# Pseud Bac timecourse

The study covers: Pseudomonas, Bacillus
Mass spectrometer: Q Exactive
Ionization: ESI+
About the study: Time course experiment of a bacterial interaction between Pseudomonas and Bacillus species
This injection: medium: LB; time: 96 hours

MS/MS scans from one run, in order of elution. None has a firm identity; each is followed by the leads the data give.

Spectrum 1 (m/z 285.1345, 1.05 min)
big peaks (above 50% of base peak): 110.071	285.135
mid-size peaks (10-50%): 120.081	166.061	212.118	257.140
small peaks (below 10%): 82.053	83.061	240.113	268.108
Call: Likely CYCLO(-HIS-PHE), O=C1NC(Cc2cnc[nH]2)C(=O)NC1Cc1ccccc1 or a close isomer (C15H16N4O2, [M+H]+). Likely class: Carboxylic acids and derivatives. Estimated probability 0.71.
Possible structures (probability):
- 71% CYCLO(-HIS-PHE), O=C1NC(Cc2cnc[nH]2)C(=O)NC1Cc1ccccc1 as [M+H]+
- 9% Phe-his, NC(Cc1ccccc1)C(=O)NC(Cc1cnc[nH]1)C(=O)O as [M+H-H2O]+
- 20% other
Peak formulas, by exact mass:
- 285.135 C15H17N4O2+ precursor
- 268.108 C15H14N3O2+ loss of NH3
- 257.140 C14H17N4O+ loss of CO
- 240.113 C14H14N3O+ loss of CH3NO
- 212.118 C13H14N3+ loss of C2H3NO2
- 166.061 C7H8N3O2+ loss of C8H9N
- 120.081 C8H10N+ loss of C7H7N3O2
- 110.071 C5H8N3+ loss of C10H9NO2
- 83.061 C4H7N2+

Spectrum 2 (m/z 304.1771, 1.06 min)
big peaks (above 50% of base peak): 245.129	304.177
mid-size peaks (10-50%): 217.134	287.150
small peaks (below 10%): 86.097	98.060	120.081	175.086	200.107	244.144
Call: Likely N=C(N)NCCCC1NC(=O)C(Cc2ccccc2)NC1=O or a close isomer (C15H21N5O2, [M+H]+). Estimated probability 0.75.
Possible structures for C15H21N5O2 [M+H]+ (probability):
- 75% N=C(N)NCCCC1NC(=O)C(Cc2ccccc2)NC1=O
- 25% other
Peak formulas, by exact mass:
- 304.177 C15H22N5O2+ precursor
- 287.150 C15H19N4O2+ loss of NH3
- 245.129 C14H17N2O2+ loss of CH5N3
- 244.144 C14H18N3O+ loss of CH4N2O
- 217.134 C13H17N2O+ loss of C2H5N3O
- 200.107 C13H14NO+ loss of C2H8N4O
- 120.081 C8H10N+ loss of C7H12N4O2
- 98.060 C5H8NO+
- 86.097 C5H12N+

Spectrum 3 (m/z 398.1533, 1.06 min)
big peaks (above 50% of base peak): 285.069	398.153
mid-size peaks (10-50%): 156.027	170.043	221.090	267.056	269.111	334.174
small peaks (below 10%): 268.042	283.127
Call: Tentatively Asp-Ile-Glu, CCC(C)C(NC(=O)C(N)CC(=O)O)C(=O)NC(CCC(=O)O)C(=O)O or a related isomer (C15H25N3O8, [M+Na]+). Likely class: Polypeptides. Estimated probability 0.51.
Peak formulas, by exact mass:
- 398.153 C15H25N3NaO8+ precursor
- 285.069 C9H14N2NaO7+ loss of C6H11NO
- 283.127 C11H20N2NaO5+ loss of C4H5NO3
- 269.111 C10H18N2NaO5+ loss of C5H7NO3
- 268.042 C9H11NNaO7+ loss of C6H14N2O
- 221.090 C9H14N2NaO3+ loss of C6H11NO5
- 170.043 C5H9NNaO4+
- 156.027 C4H7NNaO4+

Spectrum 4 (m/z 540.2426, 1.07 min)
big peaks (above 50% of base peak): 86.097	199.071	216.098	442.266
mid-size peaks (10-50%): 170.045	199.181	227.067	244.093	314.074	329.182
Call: Ion C20H39N5O10P+, likely [M+H]+ of C20H38N5O10P; structure open. Estimated probability 0.84.
Peak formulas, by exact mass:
- 442.266 C20H36N5O6+ loss of H3PO4
- 314.074 C8H17N3O8P+
- 244.093 C9H14N3O5+
- 216.098 C8H14N3O4+
- 199.181 C11H23N2O+
- 199.071 C8H11N2O4+
- 170.045 C7H8NO4+
- 86.097 C5H12N+

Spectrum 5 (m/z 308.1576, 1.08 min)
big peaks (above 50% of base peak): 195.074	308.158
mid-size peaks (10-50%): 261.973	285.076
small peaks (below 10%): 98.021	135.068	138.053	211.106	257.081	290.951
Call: Ion C13H23N3NaO4+, likely [M+Na]+ of C13H23N3O4; structure open. Estimated probability 0.88.
Peak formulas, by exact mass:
- 308.158 C13H23N3NaO4+ precursor
- 211.106 C8H16N2NaO3+ loss of C5H7NO
- 195.074 C7H12N2NaO3+ loss of C6H11NO
- 138.053 C5H9NNaO2+ loss of C8H14N2O2
- 98.021 C2H5NNaO2+

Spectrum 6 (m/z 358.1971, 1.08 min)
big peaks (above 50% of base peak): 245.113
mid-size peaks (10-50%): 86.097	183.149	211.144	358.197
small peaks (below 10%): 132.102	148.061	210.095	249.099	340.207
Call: Tentatively Ile-Pro-Glu, CCC(C)C(N)C(=O)N1CCCC1C(=O)NC(CCC(=O)O)C(=O)O or a related isomer (C16H27N3O6, [M+H]+). Estimated probability 0.52.
Possible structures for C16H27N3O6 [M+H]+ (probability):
- 20% Ile-Pro-Glu, CCC(C)C(N)C(=O)N1CCCC1C(=O)NC(CCC(=O)O)C(=O)O
- 16% Leu-Pro-Glu, CC(C)CC(N)C(=O)N1CCCC1C(=O)NC(CCC(=O)O)C(=O)O
- 64% other
Peak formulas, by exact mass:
- 358.197 C16H28N3O6+ precursor
- 245.113 C10H17N2O5+ loss of C6H11NO
- 211.144 C11H19N2O2+ loss of C5H9NO4
- 183.149 C10H19N2O+ loss of C6H9NO5
- 148.061 C5H10NO4+
- 132.102 C6H14NO2+
- 86.097 C5H12N+

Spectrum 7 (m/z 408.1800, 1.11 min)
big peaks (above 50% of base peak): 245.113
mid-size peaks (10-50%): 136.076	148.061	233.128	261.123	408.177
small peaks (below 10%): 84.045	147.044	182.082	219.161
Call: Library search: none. Candidate ion formulas, none certain: C16H30N3O7S+ (score 0.16, explains 89%). Small ions: 136.076 C8H10NO+, 84.045 C4H6NO+. Possible markers: 136.076 (tyrosine immonium).

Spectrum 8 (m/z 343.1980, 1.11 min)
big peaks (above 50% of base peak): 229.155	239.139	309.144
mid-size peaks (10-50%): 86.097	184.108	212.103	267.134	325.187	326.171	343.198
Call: Tentative composition C15H27N4O5+. Estimated probability 0.77.
Peak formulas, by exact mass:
- 343.198 C15H27N4O5+ precursor
- 326.171 C15H24N3O5+ loss of NH3
- 325.187 C15H25N4O4+ loss of H2O
- 267.134 C13H19N2O4+ loss of C2H8N2O
- 239.139 C12H19N2O3+ loss of C3H8N2O2
- 229.155 C11H21N2O3+ loss of C4H6N2O2
- 212.103 C9H14N3O3+ loss of C6H13NO2
- 184.108 C8H14N3O2+ loss of C7H13NO3
- 86.097 C5H12N+

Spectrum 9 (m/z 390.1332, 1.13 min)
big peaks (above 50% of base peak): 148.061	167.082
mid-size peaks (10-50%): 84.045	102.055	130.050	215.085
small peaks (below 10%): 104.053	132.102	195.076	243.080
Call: Composition C15H24N3O7S+; not identified further. Likely class: Polypeptides. Estimated probability 0.99.
Possible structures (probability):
- 24% Glu-Met-Glu, CSCCC(NC(=O)C(N)CCC(=O)O)C(=O)NC(CCC(=O)O)C(=O)O as [M+H-H2O]+
- 13% CSCCC(NC(=O)C1CCC(=O)N1)C(=O)NC(CCC(=O)O)C(=O)O as [M+H]+ (in silico)
- 63% other
Peak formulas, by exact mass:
- 243.080 C10H15N2O3S+ loss of C5H9NO4
- 215.085 C9H15N2O2S+ loss of C6H9NO5
- 195.076 C9H11N2O3+ loss of C6H13NO4S
- 167.082 C8H11N2O2+
- 148.061 C5H10NO4+
- 132.102 C6H14NO2+
- 130.050 C5H8NO3+
- 104.053 C4H10NS+
- 102.055 C4H8NO2+
- 84.045 C4H6NO+

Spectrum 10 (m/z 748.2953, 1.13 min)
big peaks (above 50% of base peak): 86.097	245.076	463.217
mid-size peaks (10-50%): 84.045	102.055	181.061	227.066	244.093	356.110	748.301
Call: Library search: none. No formula scored well. Small ions: 102.055 C4H8NO2+, 86.097 C5H12N+, 84.045 C4H6NO+. Possible markers: 86.097 (leucine or isoleucine immonium), 84.045 (glutamate or glutamine fragment).

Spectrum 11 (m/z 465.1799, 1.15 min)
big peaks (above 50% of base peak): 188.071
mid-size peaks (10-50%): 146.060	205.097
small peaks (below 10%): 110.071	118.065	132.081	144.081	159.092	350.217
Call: Tentative composition C21H29N4O6S+. Estimated probability 0.61.
Possible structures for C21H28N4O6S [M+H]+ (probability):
- 15% CSCCC(NC(=O)C(N)CCC(=O)O)C(=O)NC(Cc1c[nH]c2ccccc12)C(=O)O
- 10% CSCCC(N)C(=O)NC(CCC(=O)O)C(=O)NC(Cc1c[nH]c2ccccc12)C(=O)O
- 75% other
Peak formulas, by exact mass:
- 205.097 C11H13N2O2+
- 188.071 C11H10NO2+
- 146.060 C9H8NO+

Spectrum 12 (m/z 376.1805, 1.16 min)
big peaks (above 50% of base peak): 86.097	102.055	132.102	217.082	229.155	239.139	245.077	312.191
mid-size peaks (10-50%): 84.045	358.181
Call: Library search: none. No formula scored well. Small ions: 132.102 C6H14NO2+, 102.055 C4H8NO2+, 86.097 C5H12N+, 84.045 C4H6NO+. Possible markers: 86.097 (leucine or isoleucine immonium), 84.045 (glutamate or glutamine fragment).

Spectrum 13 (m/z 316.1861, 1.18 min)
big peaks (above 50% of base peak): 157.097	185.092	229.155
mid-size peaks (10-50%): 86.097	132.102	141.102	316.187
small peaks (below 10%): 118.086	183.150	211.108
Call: Ion C14H26N3O5+, likely [M+H]+ of C14H25N3O5; structure open. Estimated probability 0.99.
Possible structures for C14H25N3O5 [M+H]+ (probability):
- 30% Ser-Pro-Ile, CCC(C)C(NC(=O)C1CCCN1C(=O)C(N)CO)C(=O)O
- 21% Ser-Pro-Leu, CC(C)CC(NC(=O)C1CCCN1C(=O)C(N)CO)C(=O)O
- 49% other
Peak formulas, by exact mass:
- 316.187 C14H26N3O5+ precursor
- 229.155 C11H21N2O3+ loss of C3H5NO2
- 211.108 C10H15N2O3+ loss of C4H11NO2
- 185.092 C8H13N2O3+ loss of C6H13NO2
- 157.097 C7H13N2O2+ loss of C7H13NO3
- 141.102 C7H13N2O+ loss of C7H13NO4
- 132.102 C6H14NO2+ loss of C8H12N2O3
- 118.086 C5H12NO2+ loss of C9H14N2O3
- 86.097 C5H12N+

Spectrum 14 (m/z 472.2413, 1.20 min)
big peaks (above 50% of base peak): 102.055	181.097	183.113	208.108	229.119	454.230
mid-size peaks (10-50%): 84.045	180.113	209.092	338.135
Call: Ion C20H34N5O8+, likely [M+H]+ of C20H33N5O8; structure open. Estimated probability 0.72.
Possible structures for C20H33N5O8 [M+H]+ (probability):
- 13% CC(C)C(NC(=O)C(CCC(=O)O)NC(=O)C1CCCN1C(=O)C(N)CCC(N)=O)C(=O)O (in silico)
- 3% CC(C)C(NC(=O)C(CCC(=O)O)NC(=O)C(CCC(N)=O)NC(=O)C1CCCN1)C(=O)O (in silico)
- 84% other
Peak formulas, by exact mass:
- 454.230 C20H32N5O7+ loss of H2O
- 338.135 C15H20N3O6+ loss of C5H14N2O2
- 229.119 C10H17N2O4+
- 209.092 C10H13N2O3+
- 208.108 C10H14N3O2+
- 183.113 C9H15N2O2+
- 181.097 C9H13N2O2+
- 180.113 C9H14N3O+
- 102.055 C4H8NO2+
- 84.045 C4H6NO+

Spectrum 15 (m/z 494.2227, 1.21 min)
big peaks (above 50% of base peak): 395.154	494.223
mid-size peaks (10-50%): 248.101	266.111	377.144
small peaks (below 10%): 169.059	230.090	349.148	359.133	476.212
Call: Ion C20H33N5NaO8+, likely [M+Na]+ of C20H33N5O8; structure open. Estimated probability 0.82.
Peak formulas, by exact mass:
- 494.223 C20H33N5NaO8+ precursor
- 476.212 C20H31N5NaO7+ loss of H2O
- 395.154 C15H24N4NaO7+ loss of C5H9NO
- 377.144 C15H22N4NaO6+ loss of C5H11NO2
- 359.133 C15H20N4NaO5+ loss of C5H13NO3
- 349.148 C14H22N4NaO5+ loss of C6H11NO3
- 266.111 C10H17N3NaO4+
- 248.101 C10H15N3NaO3+
- 230.090 C10H13N3NaO2+
- 169.059 C5H10N2NaO3+

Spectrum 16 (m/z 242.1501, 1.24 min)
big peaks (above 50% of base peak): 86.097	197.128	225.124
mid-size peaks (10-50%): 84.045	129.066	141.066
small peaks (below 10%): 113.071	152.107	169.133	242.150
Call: Tentatively CC(C)CC1NC(=O)C(CCC(N)=O)NC1=O or a related isomer (C11H19N3O3, [M+H]+). Likely class: Carboxylic acids and derivatives. Estimated probability 0.64.
Possible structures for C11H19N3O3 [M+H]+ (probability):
- 64% CC(C)CC1NC(=O)C(CCC(N)=O)NC1=O
- 3% 3-(5-butan-2-yl-3,6-dioxopiperazin-2-yl)propanamide, CCC(C)C1NC(=O)C(CCC(N)=O)NC1=O (in silico)
- 33% other
Peak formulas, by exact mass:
- 242.150 C11H20N3O3+ precursor
- 225.124 C11H17N2O3+ loss of NH3
- 197.128 C10H17N2O2+ loss of CH3NO
- 141.066 C6H9N2O2+ loss of C5H11NO
- 129.066 C5H9N2O2+ loss of C6H11NO
- 86.097 C5H12N+ loss of C6H8N2O3
- 84.045 C4H6NO+ loss of C7H14N2O2

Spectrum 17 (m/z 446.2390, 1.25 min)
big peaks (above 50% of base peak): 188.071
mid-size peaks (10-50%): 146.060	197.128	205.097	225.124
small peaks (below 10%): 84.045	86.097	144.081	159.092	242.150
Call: Ion C22H32N5O5+, likely [M+H]+ of C22H31N5O5; structure open. Estimated probability 1.00.
Possible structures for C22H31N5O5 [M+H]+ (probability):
- 25% CC(C)CC(NC(=O)C(N)CCC(N)=O)C(=O)NC(Cc1c[nH]c2ccccc12)C(=O)O
- 6% CCC(C)C(NC(=O)C(N)CCC(N)=O)C(=O)NC(Cc1c[nH]c2ccccc12)C(=O)O
- 5% CC(C)CC(N)C(=O)NC(CCC(N)=O)C(=O)NC(Cc1c[nH]c2ccccc12)C(=O)O
- 64% other
Peak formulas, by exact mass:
- 242.150 C11H20N3O3+
- 225.124 C11H17N2O3+
- 205.097 C11H13N2O2+
- 197.128 C10H17N2O2+
- 188.071 C11H10NO2+
- 146.060 C9H8NO+
- 86.097 C5H12N+
- 84.045 C4H6NO+

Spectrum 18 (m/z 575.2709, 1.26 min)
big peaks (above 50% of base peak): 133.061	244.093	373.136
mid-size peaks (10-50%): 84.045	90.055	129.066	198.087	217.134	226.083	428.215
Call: Ion C23H39N6O11+, likely [M+H]+ of C23H38N6O11; structure open. This scan alone may not settle the call. Estimated probability 0.85.
Peak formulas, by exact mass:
- 373.136 C14H21N4O8+
- 244.093 C9H14N3O5+
- 226.083 C9H12N3O4+
- 217.134 C13H17N2O+
- 198.087 C8H12N3O3+
- 133.061 C4H9N2O3+
- 129.066 C5H9N2O2+
- 90.055 C3H8NO2+
- 84.045 C4H6NO+

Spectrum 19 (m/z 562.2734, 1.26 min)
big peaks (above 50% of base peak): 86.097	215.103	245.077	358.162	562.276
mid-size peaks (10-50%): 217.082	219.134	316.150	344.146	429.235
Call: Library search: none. No formula scored well. Small ions: 86.097 C5H12N+. Possible markers: 86.097 (leucine or isoleucine immonium).

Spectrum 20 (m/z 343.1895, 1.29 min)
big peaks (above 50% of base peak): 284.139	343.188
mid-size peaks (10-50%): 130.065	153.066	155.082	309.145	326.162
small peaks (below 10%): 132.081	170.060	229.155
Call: Tentatively NC(N)=NCCCC1NC(=O)C(Cc2c[nH]c3ccccc23)NC1=O or a related isomer (C17H22N6O2, [M+H]+). Likely class: Indoles and derivatives. Estimated probability 0.54.
Possible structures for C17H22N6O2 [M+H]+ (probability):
- 54% NC(N)=NCCCC1NC(=O)C(Cc2c[nH]c3ccccc23)NC1=O
- 46% other
Peak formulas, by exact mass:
- 343.188 C17H23N6O2+ precursor
- 326.162 C17H20N5O2+ loss of NH3
- 309.145 C16H17N6O+ loss of CH6O
- 284.139 C16H18N3O2+ loss of CH5N3
- 170.060 C11H8NO+ loss of C6H15N5O
- 155.082 C7H11N2O2+ loss of C10H12N4
- 153.066 C7H9N2O2+ loss of C10H14N4
- 132.081 C9H10N+
- 130.065 C9H8N+

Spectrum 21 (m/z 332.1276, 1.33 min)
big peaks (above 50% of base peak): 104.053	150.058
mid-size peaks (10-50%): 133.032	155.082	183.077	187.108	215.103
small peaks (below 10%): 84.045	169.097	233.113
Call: Tentatively Glu-Ala-Met, CSCCC(NC(=O)C(C)NC(=O)C(N)CCC(=O)O)C(=O)O or a related isomer (C13H23N3O6S, [M+H-H2O]+). Estimated probability 0.50.
Possible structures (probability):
- 29% Glu-Ala-Met, CSCCC(NC(=O)C(C)NC(=O)C(N)CCC(=O)O)C(=O)O as [M+H-H2O]+
- 10% CSCCC(NC(=O)C(C)NC(=O)C1CCC(=O)N1)C(=O)O as [M+H]+ (in silico)
- 61% other
Peak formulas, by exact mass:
- 233.113 C9H17N2O5+ loss of C4H5NS
- 215.103 C9H15N2O4+ loss of C4H7NOS
- 187.108 C8H15N2O3+ loss of C5H7NO2S
- 183.077 C8H11N2O3+ loss of C5H11NO2S
- 169.097 C8H13N2O2+ loss of C5H9NO3S
- 155.082 C7H11N2O2+ loss of C6H11NO3S
- 150.058 C5H12NO2S+ loss of C8H10N2O3
- 133.032 C5H9O2S+ loss of C8H13N3O3
- 104.053 C4H10NS+
- 84.045 C4H6NO+

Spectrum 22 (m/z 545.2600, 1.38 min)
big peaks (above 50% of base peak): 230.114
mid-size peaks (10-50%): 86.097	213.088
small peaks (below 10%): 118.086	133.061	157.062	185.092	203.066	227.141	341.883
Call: Tentative composition C22H37N6O10+. This scan alone may not settle the call. Estimated probability 0.66.
Peak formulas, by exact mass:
- 230.114 C9H16N3O4+
- 185.092 C8H13N2O3+
- 118.086 C5H12NO2+
- 86.097 C5H12N+

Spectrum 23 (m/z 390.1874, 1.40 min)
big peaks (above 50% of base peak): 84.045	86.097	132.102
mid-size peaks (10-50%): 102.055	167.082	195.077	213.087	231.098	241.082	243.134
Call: Tentatively Glu-Glu-Leu, CC(C)CC(NC(=O)C(CCC(=O)O)NC(=O)C(N)CCC(=O)O)C(=O)O or a related isomer (C16H27N3O8, [M+H]+). Likely class: Polypeptides. Estimated probability 0.52.
Possible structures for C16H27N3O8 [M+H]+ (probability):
- 34% Glu-Glu-Leu, CC(C)CC(NC(=O)C(CCC(=O)O)NC(=O)C(N)CCC(=O)O)C(=O)O
- 10% Glu-Glu-Ile, CCC(C)C(NC(=O)C(CCC(=O)O)NC(=O)C(N)CCC(=O)O)C(=O)O
- 56% other
Peak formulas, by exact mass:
- 243.134 C11H19N2O4+ loss of C5H9NO4
- 241.082 C10H13N2O5+ loss of C6H15NO3
- 231.098 C9H15N2O5+ loss of C7H13NO3
- 213.087 C9H13N2O4+ loss of C7H15NO4
- 195.077 C9H11N2O3+ loss of C7H17NO5
- 167.082 C8H11N2O2+
- 132.102 C6H14NO2+
- 102.055 C4H8NO2+
- 86.097 C5H12N+
- 84.045 C4H6NO+

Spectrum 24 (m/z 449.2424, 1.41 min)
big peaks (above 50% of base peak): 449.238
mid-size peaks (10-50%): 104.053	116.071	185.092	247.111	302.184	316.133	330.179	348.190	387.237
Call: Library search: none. No formula scored well. Small ions: 116.071 C5H10NO2+.

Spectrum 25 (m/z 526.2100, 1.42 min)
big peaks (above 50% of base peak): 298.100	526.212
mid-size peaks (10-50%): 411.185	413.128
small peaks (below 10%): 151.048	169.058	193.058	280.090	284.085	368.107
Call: Ion C20H33N5NaO10+, likely [M+Na]+ of C20H33N5O10; structure open. Estimated probability 0.88.
Peak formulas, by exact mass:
- 526.212 C20H33N5NaO10+ precursor
- 413.128 C14H22N4NaO9+ loss of C6H11NO
- 411.185 C16H28N4NaO7+ loss of C4H5NO3
- 368.107 C13H19N3NaO8+ loss of C7H14N2O2
- 284.085 C9H15N3NaO6+
- 280.090 C10H15N3NaO5+
- 193.058 C7H10N2NaO3+
- 169.058 C5H10N2NaO3+
- 151.048 C5H8N2NaO2+

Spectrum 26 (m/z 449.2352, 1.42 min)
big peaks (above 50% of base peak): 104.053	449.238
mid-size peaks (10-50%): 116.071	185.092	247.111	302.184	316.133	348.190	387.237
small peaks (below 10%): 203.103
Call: Ion C20H34N4NaO6+, likely [M+Na]+ of C20H34N4O6; structure open. Likely class: Polypeptides. This scan alone may not settle the call. Estimated probability 0.88.
Peak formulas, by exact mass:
- 449.238 C20H34N4NaO6+ precursor
- 387.237 C19H32N4NaO3+ loss of CH2O3
- 348.190 C16H27N3NaO4+ loss of C4H7NO2
- 302.184 C15H25N3NaO2+ loss of C5H9NO4
- 247.111 C18H15O+
- 203.103 C8H15N2O4+
- 185.092 C8H13N2O3+
- 116.071 C5H10NO2+

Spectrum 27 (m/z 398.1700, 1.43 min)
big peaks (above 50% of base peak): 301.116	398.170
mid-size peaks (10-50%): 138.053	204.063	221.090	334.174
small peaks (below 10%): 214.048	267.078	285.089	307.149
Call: Tentatively Pro-Tyr-Pro, O=C(NC(Cc1ccc(O)cc1)C(=O)N1CCCC1C(=O)O)C1CCCN1 or a related isomer (C19H25N3O5, [M+Na]+). This ion alone may not settle the call. Estimated probability 0.67.
Peak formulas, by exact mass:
- 398.170 C19H25N3NaO5+ precursor
- 301.116 C14H18N2NaO4+ loss of C5H7NO
- 221.090 C9H14N2NaO3+ loss of C10H11NO2
- 214.048 C10H9NNaO3+ loss of C9H16N2O2
- 204.063 C9H11NNaO3+ loss of C10H14N2O2
- 138.053 C5H9NNaO2+

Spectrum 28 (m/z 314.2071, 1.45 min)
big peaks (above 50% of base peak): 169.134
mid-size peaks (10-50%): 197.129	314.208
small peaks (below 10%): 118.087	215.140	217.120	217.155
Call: Likely Pro-Val-Val, CC(C)C(NC(=O)C(NC(=O)C1CCCN1)C(C)C)C(=O)O or a close isomer (C15H27N3O4, [M+H]+). Estimated probability 0.79.
Possible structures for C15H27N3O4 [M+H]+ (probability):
- 79% Pro-Val-Val, CC(C)C(NC(=O)C(NC(=O)C1CCCN1)C(C)C)C(=O)O
- 21% other
Peak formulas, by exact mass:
- 314.208 C15H28N3O4+ precursor
- 217.155 C10H21N2O3+ loss of C5H7NO
- 197.129 C10H17N2O2+ loss of C5H11NO2
- 169.134 C9H17N2O+ loss of C6H11NO3

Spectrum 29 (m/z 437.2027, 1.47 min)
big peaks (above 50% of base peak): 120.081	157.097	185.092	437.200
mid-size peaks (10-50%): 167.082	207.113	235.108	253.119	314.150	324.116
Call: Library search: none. No formula scored well. Small ions: 167.082 C8H11N2O2+, 157.097 C7H13N2O2+, 120.081 C8H10N+. Possible markers: 120.081 (phenylalanine immonium).

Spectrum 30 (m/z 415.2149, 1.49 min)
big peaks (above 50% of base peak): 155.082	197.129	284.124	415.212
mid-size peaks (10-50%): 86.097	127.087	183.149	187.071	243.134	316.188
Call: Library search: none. No formula scored well. Small ions: 155.082 C7H11N2O2+, 127.087 C6H11N2O+, 86.097 C5H12N+. Possible markers: 86.097 (leucine or isoleucine immonium).
